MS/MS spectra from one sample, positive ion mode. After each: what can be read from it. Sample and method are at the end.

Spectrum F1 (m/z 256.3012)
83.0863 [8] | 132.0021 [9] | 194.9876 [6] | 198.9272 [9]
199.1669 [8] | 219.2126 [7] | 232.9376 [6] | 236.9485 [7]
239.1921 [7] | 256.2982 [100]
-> Ion formula probably C17H38N+. A better scan would help confirm this. Retention 330 s.

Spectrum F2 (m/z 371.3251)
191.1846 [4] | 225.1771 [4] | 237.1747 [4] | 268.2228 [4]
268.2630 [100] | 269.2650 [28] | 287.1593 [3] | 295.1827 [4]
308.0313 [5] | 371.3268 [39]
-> Ion formula probably C21H43N2O3+. A better scan would help confirm this. Confidence 0.69. Retention 320 s.
Peak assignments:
268.2630 C17H34NO+ (C4H9NO2 lost)
371.3268 C21H43N2O3+ (precursor)

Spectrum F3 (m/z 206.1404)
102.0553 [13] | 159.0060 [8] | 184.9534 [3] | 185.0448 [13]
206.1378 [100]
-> Ion formula probably C9H20NO4+. A better scan would help confirm this. Retention 316 s.

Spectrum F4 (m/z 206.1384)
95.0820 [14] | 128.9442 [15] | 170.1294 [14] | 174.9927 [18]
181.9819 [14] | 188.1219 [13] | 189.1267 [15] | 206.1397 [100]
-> The ion is C9H20NO4+. A better scan would help confirm this. Retention 315 s.

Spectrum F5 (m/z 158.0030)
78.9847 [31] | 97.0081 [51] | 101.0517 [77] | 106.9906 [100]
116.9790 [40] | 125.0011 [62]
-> Likely inorganic or metal-containing ion. A better scan would help confirm this. Confidence 0.57. Retention 322 s.

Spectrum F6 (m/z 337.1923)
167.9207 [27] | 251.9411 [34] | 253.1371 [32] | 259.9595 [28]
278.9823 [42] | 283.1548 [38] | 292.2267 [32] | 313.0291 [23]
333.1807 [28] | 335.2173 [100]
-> The ion is C21H25N2O2+. A better scan would help confirm this. Some main peaks are unassigned, so the spectrum may be mixed. Retention 313 s.

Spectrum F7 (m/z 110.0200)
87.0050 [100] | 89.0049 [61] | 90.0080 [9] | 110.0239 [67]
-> Probably not a sample metabolite as such: magnesium adduct ion, MgC2H7O2Na+. A better scan would help confirm this. Confidence 0.79. Retention 329 s.

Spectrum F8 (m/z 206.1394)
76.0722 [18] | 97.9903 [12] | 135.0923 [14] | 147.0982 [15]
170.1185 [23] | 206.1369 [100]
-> Tentatively Dexpanthenol, CC(C)(CO)C(O)C(=O)NCCCO or a related isomer (C9H19NO4, [M+H]+). Retention 314 s.

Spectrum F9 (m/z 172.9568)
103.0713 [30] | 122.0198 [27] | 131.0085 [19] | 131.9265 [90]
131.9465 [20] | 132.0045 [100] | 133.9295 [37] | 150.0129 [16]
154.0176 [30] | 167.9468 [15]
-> Likely inorganic or metal-containing ion. A better scan would help confirm this. Confidence 0.78. Retention 325 s.

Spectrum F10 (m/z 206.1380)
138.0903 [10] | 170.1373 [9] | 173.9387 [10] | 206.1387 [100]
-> Ion formula probably C9H20NO4+. A better scan would help confirm this. Retention 317 s.

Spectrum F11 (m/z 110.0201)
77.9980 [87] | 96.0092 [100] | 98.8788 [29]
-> Probably not a sample metabolite as such: magnesium adduct ion, MgC2H7O2Na+. A better scan would help confirm this. Confidence 0.79. Retention 325 s.

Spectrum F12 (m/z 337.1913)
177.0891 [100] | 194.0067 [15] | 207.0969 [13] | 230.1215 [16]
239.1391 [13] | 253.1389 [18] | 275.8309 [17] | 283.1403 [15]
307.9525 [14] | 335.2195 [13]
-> Ion formula probably C21H25N2O2+. Some main peaks are unassigned, so the spectrum may be mixed. Retention 312 s.

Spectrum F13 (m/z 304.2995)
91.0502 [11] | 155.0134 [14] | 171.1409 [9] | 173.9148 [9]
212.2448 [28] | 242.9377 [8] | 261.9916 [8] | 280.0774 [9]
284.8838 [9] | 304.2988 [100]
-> The ion is C21H38N+. A better scan would help confirm this. Retention 330 s.

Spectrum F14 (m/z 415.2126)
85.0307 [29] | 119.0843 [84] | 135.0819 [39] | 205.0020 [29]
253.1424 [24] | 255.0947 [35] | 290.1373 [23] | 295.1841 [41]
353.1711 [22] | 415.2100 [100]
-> The ion is C24H31O6+. A better scan would help confirm this. Retention 312 s.

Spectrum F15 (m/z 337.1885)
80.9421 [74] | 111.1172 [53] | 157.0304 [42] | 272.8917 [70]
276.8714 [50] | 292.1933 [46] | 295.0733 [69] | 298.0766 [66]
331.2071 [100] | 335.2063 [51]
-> Low-mass fragments fit 111.1172 C8H15+. Retention 317 s.

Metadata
Organism or sample type: Homo sapiens
Mass spectrometer: maXis
Study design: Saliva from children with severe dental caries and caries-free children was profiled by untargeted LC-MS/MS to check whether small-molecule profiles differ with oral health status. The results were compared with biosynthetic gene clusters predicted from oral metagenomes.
Clinical group: healthy, caries free
Dentition stage: Mixed
Extract: methanol-water (4:1)
Material: saliva
Method: C18 reverse phase, ESI positive, maXis
Title: Children Saliva
Keywords: Saliva Childhood Caries Health
